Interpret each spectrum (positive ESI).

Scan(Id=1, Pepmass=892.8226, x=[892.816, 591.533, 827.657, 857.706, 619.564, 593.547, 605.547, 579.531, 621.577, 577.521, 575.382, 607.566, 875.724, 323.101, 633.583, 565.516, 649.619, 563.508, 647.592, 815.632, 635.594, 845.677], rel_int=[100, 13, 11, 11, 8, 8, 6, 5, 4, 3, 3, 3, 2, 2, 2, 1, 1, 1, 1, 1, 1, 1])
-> Ion formula probably C56H108NO6+. Elutes at 10.9 min.

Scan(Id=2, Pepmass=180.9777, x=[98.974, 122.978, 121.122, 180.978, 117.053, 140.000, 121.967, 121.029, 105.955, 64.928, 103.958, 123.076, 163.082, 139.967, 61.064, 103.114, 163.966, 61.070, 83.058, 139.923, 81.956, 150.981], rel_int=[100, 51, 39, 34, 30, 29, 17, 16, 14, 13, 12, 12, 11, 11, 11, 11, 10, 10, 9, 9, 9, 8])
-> Likely inorganic or metal-containing ion. This scan alone may not settle the call. Elutes at 11.2 min.

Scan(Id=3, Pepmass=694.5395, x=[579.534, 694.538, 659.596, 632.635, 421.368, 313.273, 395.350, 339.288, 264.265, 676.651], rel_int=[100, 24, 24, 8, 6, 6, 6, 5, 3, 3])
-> Ion formula C37H77NO8P+; adduct and structure open. Elutes at 8.9 min.

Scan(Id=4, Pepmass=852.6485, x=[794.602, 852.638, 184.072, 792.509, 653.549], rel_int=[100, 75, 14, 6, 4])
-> C49H91NO8P+; most likely C49H90NO8P as [M+H]+. No structure assigned. Elutes at 7.0 min.
Fragment ions: m/z 184.072 C5H15NO4P+; m/z 794.602 C46H85NO7P+ loss of C3H6O; m/z 852.638 precursor

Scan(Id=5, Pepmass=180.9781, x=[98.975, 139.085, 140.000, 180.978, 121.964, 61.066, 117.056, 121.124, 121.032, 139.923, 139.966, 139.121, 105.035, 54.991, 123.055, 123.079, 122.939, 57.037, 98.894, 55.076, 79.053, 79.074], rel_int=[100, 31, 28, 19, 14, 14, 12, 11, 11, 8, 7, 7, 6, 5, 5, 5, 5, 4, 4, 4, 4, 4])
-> Likely inorganic or metal-containing ion. This scan alone may not settle the call. Elutes at 9.6 min.

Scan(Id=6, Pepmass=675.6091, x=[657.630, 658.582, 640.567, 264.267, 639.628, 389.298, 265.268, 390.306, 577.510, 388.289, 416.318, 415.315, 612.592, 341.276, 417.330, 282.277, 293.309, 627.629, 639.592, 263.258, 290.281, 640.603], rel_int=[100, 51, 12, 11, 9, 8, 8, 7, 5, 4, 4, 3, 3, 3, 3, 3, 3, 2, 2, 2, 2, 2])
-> Ion formula probably C43H80NO4+. What was isolated is the M+1 isotope of that ion. Elutes at 8.5 min.

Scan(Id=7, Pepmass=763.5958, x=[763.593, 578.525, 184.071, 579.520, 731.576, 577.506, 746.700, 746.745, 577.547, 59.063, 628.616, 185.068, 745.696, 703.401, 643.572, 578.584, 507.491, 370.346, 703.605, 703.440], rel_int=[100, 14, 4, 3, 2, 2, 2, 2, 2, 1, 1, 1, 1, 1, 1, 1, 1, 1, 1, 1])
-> Tentatively the lipid PC 33:1 (C41H80NO8P, [M+NH4]+). Elutes at 9.5 min.
Fragment ions: m/z 185.068 C4H14N2O4P+; m/z 370.346 C26H44N+; m/z 578.584 C38H76NO2+; m/z 579.520 C32H72N2O4P+; m/z 763.593 precursor

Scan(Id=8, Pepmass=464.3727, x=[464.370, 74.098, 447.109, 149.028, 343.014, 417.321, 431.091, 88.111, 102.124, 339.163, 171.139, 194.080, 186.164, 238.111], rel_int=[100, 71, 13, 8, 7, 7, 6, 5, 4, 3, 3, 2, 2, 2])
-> Ion formula probably C28H50NO4+. This scan alone may not settle the call. Elutes at 9.0 min.

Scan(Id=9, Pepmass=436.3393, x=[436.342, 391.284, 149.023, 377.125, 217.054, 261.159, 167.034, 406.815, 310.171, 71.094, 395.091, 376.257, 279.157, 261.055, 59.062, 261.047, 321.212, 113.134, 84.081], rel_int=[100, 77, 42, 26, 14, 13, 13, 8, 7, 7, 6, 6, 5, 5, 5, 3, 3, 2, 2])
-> C26H46NO4+; most likely C26H42O4 as [M+NH4]+. No structure assigned. This scan alone may not settle the call. Elutes at 7.5 min.
Fragment ions: m/z 149.023 C8H5O3+; m/z 167.034 C8H7O4+; m/z 391.284 C24H39O4+ loss of C2H7N; m/z 436.342 precursor

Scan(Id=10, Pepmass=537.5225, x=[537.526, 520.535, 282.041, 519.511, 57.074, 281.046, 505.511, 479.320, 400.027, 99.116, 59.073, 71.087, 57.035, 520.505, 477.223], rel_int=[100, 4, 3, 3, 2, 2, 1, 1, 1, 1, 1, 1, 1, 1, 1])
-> Ion formula C35H69O3+; adduct and structure open. This ion alone may not settle the call. Elutes at 8.4 min.

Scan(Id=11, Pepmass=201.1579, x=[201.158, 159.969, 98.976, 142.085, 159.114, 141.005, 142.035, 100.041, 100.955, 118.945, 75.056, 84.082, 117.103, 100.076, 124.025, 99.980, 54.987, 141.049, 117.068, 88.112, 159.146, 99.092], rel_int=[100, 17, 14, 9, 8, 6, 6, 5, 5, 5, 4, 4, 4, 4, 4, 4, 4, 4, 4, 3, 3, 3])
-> Neutral losses: C2H2O to 159.146, C3H9N to 142.085. Small ions: 88.112 C5H14N+. Elutes at 11.6 min.

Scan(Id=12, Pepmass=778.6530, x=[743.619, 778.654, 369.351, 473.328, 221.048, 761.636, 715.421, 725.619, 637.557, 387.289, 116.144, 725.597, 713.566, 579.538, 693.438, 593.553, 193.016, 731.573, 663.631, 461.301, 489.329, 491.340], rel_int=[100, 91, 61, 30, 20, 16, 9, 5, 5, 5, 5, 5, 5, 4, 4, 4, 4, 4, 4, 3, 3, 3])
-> Ion formula probably C47H88NO7+. Elutes at 12.0 min.
Fragment ions: m/z 369.351 C27H45+; m/z 387.289 C25H39O3+; m/z 743.619 C47H83O6+ loss of H2O + NH3; m/z 778.654 precursor

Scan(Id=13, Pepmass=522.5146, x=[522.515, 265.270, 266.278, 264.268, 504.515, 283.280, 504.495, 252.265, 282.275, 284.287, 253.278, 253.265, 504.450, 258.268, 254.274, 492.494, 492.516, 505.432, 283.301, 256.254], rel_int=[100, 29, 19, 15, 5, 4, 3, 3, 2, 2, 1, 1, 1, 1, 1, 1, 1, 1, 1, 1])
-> Ion formula C34H66NO2+; adduct and structure open. What was isolated is the M+2 isotope of that ion. Elutes at 6.8 min.

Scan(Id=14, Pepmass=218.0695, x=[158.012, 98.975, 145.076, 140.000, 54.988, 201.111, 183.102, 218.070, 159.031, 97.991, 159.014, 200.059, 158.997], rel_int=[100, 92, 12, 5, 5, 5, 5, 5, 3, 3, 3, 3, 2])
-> Reads as calcium adduct ion (CaC7H16NO4+). Elutes at 12.2 min.

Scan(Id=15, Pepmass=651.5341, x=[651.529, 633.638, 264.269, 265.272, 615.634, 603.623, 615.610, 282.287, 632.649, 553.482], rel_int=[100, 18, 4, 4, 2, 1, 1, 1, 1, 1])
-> Ion formula probably C41H72NaO4+. This ion alone may not settle the call. Elutes at 8.1 min.

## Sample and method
Sample origin: Mus musculus
Genotype: RAGE knockout
Method: QTOF positive mode
Material: macrophages
Study: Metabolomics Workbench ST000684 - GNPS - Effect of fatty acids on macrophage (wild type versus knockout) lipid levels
Keywords: Metabolomics Workbench, ST000684, MS analysis
Accession: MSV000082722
